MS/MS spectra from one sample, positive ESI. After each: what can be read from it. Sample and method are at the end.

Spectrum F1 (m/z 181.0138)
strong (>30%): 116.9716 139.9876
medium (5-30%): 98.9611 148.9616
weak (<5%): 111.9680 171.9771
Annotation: Reads as inorganic or metal-containing ion. Observed at 7.7 min.

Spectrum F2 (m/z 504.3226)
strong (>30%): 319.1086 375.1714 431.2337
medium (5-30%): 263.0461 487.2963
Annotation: Fragment formulas: 431.2337 C25H36O4P+, 375.1714 C21H28O4P+, 319.1086 C17H20O4P+. Tentatively CC(C)(C)c1cc2c(c(C(C)(C)C)c1)OP(=O)(O)Oc1c(cc(C(C)(C)C)cc1C(C)(C)C)C2 (C29H43O4P, [M+NH4]+). Observed at 6.7 min.
Candidates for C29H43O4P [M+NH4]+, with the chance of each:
- CC(C)(C)c1cc2c(c(C(C)(C)C)c1)OP(=O)(O)Oc1c(cc(C(C)(C)C)cc1C(C)(C)C)C2 0.63
- other 0.37

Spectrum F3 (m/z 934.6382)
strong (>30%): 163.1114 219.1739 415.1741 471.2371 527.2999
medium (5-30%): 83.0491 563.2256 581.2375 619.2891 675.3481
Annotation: Peaks explained: 527.2999 C31H43O7+, 471.2371 C27H35O7+, 415.1741 C23H27O7+, 163.1114 C11H15O+. Likely CC(C)(C)c1cc(CCC(=O)OCC(CO)(COC(=O)CCc2cc(C(C)(C)C)c(O)c(C(C)(C)C)c2)COC(=O)CCc2cc(C(C)(C)C)c(O)c(C(C)(C)C)c2)cc(C(C)(C)C)c1O (C56H84O10, [M+NH4]+). Observed at 7.5 min.
Candidates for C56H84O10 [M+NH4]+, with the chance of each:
- CC(C)(C)c1cc(CCC(=O)OCC(CO)(COC(=O)CCc2cc(C(C)(C)C)c(O)c(C(C)(C)C)c2)COC(=O)CCc2cc(C(C)(C)C)c(O)c(C(C)(C)C)c2)cc(C(C)(C)C)c1O 0.74
- other 0.26

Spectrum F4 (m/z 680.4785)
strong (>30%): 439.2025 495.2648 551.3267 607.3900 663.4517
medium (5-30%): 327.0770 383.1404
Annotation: Likely Tris(2,4-di-tert-butylphenyl)phosphate, CC(C)(C)c1ccc(OP(=O)(Oc2ccc(C(C)(C)C)cc2C(C)(C)C)Oc2ccc(C(C)(C)C)cc2C(C)(C)C)c(C(C)(C)C)c1 (C42H63O4P, [M+NH4]+). Observed at 7.7 min.
Candidates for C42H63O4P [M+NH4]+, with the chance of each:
- Tris(2,4-di-tert-butylphenyl)phosphate, CC(C)(C)c1ccc(OP(=O)(Oc2ccc(C(C)(C)C)cc2C(C)(C)C)Oc2ccc(C(C)(C)C)cc2C(C)(C)C)c(C(C)(C)C)c1 0.84
- other 0.16

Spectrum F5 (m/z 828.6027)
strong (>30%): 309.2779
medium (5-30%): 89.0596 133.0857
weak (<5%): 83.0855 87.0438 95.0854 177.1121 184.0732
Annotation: Peaks explained: 309.2779 C20H37O2+, 133.0857 C6H13O3+, 89.0596 C4H9O2+. Tentatively CCCCCCCCC=CCCCCCCCC(=O)OCCOCCOCCOCCOCCOCCOCCOCCOCCOCCOCCOCCO or a related isomer (C42H82O14, [M+NH4]+). Observed at 6.6 min.
Candidates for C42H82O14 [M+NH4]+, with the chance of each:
- CCCCCCCCC=CCCCCCCCC(=O)OCCOCCOCCOCCOCCOCCOCCOCCOCCOCCOCCOCCO 0.68
- other 0.32

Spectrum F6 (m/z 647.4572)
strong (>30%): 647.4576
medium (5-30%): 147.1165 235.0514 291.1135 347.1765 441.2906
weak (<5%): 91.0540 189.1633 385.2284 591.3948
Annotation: Peaks explained: 591.3948 C38H56O3P+, 347.1765 C20H28O3P+, 291.1135 C16H20O3P+, 235.0514 C12H12O3P+, 189.1633 C14H21+, 147.1165 C11H15+. Tentatively Irgafos 168, CC(C)(C)c1ccc(OP(Oc2ccc(C(C)(C)C)cc2C(C)(C)C)Oc2ccc(C(C)(C)C)cc2C(C)(C)C)c(C(C)(C)C)c1 (C42H63O3P, [M+H]+). Observed at 7.7 min.
Candidates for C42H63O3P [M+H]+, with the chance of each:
- Irgafos 168, CC(C)(C)c1ccc(OP(Oc2ccc(C(C)(C)C)cc2C(C)(C)C)Oc2ccc(C(C)(C)C)cc2C(C)(C)C)c(C(C)(C)C)c1 0.62
- tris(3,5-ditert-butylphenyl) phosphite, CC(C)(C)c1cc(OP(Oc2cc(C(C)(C)C)cc(C(C)(C)C)c2)Oc2cc(C(C)(C)C)cc(C(C)(C)C)c2)cc(C(C)(C)C)c1 0.04
- other 0.34

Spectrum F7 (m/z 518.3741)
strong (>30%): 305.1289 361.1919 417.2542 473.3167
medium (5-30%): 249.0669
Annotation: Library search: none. Formula candidates: C31H53NO3P+ (score 0.22, explains 100%). Mass differences fit C2H7N to 473.3167. Observed at 7.3 min.

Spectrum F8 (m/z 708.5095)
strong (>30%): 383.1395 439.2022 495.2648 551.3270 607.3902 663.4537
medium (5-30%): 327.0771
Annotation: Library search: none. Formula candidates: C44H71NO4P+ (score 0.20, explains 92%). Mass differences fit C2H7N to 663.4537. Observed at 7.6 min.

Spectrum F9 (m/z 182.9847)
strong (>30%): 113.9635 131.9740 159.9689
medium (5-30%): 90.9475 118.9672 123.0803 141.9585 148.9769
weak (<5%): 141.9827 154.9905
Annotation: Reads as inorganic or metal-containing ion. Observed at 6.7 min.

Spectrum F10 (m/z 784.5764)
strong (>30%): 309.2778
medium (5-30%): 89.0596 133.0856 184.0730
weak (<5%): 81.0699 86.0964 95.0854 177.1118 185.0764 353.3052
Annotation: Ion C40H82NO13+, likely [M+NH4]+ of C40H78O13; structure open. This scan alone may not settle the call. Observed at 6.7 min.
Candidates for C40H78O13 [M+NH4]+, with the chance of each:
- CCCCCCCCC=CCCCCCCCC(=O)OCCOCCOCCOCCOCCOCCOCCOCCOCCOCCOCCO (in silico) 0.16
- other 0.84

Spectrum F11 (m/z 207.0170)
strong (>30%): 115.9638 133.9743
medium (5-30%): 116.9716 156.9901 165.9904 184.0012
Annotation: Reads as inorganic or metal-containing ion. This scan alone may not settle the call. Observed at 7.8 min.

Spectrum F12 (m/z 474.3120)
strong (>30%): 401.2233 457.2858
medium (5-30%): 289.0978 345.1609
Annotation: Ion formula probably C28H45NO3P+. This scan alone may not settle the call. Observed at 7.0 min.

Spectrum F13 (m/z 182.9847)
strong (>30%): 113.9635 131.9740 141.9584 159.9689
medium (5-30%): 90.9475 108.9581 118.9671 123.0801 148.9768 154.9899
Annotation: Reads as inorganic or metal-containing ion. Observed at 7.0 min.

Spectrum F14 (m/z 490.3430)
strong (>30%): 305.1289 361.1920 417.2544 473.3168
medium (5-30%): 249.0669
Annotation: Peaks explained: 417.2544 C25H38O3P+, 361.1920 C21H30O3P+. Ion formula probably C29H49NO3P+. Observed at 7.3 min.
Candidates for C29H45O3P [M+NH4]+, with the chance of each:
- bis(2,4-ditert-butylphenyl) methyl phosphite, COP(Oc1ccc(C(C)(C)C)cc1C(C)(C)C)Oc1ccc(C(C)(C)C)cc1C(C)(C)C 0.30
- CC(C)(C)c1ccc(OP(C)(=O)Oc2ccc(C(C)(C)C)cc2C(C)(C)C)c(C(C)(C)C)c1 0.11
- other 0.59

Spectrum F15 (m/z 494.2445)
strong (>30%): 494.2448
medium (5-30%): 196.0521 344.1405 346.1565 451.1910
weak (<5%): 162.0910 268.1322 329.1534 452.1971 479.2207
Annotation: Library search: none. Formula candidates: C29H37NO4P+ (score 0.64, explains 100%); C30H37ClNO3+ (score 0.15, explains 100%). If right, neutral C29H36NO4P, [M+H]+. Assuming C29H37NO4P+: main product ions: 346.1565 C19H25NO3P+, 344.1405 C19H23NO3P+. Observed at 6.9 min.

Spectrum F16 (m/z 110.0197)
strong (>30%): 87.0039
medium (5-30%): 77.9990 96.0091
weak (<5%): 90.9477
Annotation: Probably not a sample metabolite as such: magnesium adduct ion, MgC2H4N3O+. Observed at 7.3 min.

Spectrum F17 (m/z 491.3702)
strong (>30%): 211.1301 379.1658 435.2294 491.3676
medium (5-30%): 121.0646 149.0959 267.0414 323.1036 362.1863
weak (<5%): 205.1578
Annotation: Ion formula probably C28H52NaO5+. This scan alone may not settle the call. Observed at 6.8 min.

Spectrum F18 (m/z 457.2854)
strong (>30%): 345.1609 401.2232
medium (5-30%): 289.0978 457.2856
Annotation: Fragments: 401.2232 C24H34O3P+, 345.1609 C20H26O3P+, 289.0978 C16H18O3P+. Ion C28H42O3P+, likely [M+H]+ of C28H41O3P; structure open. Observed at 7.0 min.
Candidates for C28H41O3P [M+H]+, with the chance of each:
- CC(C)(C)c1cc(C(C)(C)C)c2op(O)oc3c(C(C)(C)C)cc(C(C)(C)C)cc3c2c1 0.27
- other 0.73

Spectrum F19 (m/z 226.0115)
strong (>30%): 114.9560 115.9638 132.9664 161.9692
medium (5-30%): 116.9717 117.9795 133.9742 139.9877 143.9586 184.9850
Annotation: Reads as inorganic or metal-containing ion. Observed at 7.7 min.

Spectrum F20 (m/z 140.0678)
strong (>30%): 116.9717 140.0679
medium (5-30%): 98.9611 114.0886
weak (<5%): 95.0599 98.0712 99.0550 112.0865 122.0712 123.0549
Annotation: Reads as inorganic or metal-containing ion. This scan alone may not settle the call. Observed at 7.2 min.

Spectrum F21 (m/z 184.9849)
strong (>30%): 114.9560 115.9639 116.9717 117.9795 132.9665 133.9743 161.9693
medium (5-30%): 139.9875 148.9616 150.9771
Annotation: Reads as inorganic or metal-containing ion. Observed at 7.7 min.

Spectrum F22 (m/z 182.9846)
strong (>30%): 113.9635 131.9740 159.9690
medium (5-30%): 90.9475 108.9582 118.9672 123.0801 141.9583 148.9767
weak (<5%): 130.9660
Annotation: Reads as inorganic or metal-containing ion. Observed at 7.4 min.

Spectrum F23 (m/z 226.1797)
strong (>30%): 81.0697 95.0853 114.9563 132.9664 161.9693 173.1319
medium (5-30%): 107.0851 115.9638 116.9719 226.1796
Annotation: Fragments: 95.0853 C7H11+, 81.0697 C6H9+. Ion formula probably C13H24NO2+. Some main peaks are unassigned, so the spectrum may be mixed. Observed at 6.6 min.

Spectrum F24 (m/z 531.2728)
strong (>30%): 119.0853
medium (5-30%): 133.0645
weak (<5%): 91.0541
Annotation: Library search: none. Formula candidates: C33H39O6+ (score 0.77, explains 95%). Assuming C33H39O6+: main product ions: 133.0645 C9H9O+, 119.0853 C9H11+. Observed at 6.6 min.

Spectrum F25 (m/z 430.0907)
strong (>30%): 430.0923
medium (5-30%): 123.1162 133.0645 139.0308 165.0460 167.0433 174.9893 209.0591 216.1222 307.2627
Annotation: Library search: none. No formula scored well. Low-mass fragments fit 123.1162 C9H15+. Observed at 6.5 min.

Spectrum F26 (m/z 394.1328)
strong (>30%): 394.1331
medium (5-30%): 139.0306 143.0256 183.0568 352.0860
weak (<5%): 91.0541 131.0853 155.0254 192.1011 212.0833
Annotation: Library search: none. Formula candidates: C21H26Cl2NO2+ (score 0.21, explains 97%). Mass differences fit C3H6 to 352.0860. Low-mass fragments fit 131.0853 C10H11+, 91.0541 C7H7+. Observed at 6.7 min.

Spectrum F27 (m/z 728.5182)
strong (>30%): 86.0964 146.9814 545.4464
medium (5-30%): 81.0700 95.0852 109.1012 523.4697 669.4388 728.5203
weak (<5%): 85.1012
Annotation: Assigned ions: 146.9814 C2H5NaO4P+, 109.1012 C8H13+, 95.0852 C7H11+, 86.0964 C5H12N+, 85.1012 C6H13+, 81.0700 C6H9+. Ion C38H76NNaO8P+, likely [M+Na]+ of C38H76NO8P; structure open. Likely class: Glycerophospholipids. Observed at 7.2 min.

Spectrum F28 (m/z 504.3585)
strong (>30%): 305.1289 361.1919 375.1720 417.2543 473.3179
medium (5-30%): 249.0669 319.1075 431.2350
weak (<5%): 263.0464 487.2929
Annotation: Ion formula probably C30H51NO3P+. This ion alone may not settle the call. Observed at 7.3 min.

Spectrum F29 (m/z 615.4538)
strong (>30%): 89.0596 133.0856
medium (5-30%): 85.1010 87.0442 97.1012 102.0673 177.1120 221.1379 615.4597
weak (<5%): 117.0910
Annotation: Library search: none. Formula candidates: C33H63N2O8+ (score 0.16, explains 80%). Low-mass fragments fit 133.0856 C6H13O3+, 97.1012 C7H13+, 89.0596 C4H9O2+, 87.0442 C4H7O2+, 85.1010 C6H13+. Observed at 7.2 min.

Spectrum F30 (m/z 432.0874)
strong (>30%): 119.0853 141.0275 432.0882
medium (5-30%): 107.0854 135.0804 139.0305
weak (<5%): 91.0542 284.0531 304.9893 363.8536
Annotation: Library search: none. No formula scored well. Low-mass fragments fit 135.0804 C9H11O+, 119.0853 C9H11+, 107.0854 C8H11+. Observed at 7.1 min.

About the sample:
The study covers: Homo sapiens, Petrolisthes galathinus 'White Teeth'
Acquired on: Q Exactive
Extract: methanol-water (1:1)
Method: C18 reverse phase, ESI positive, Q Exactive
Dataset: phase2 1000 teeth
Keywords: Teeth, Stains
MassIVE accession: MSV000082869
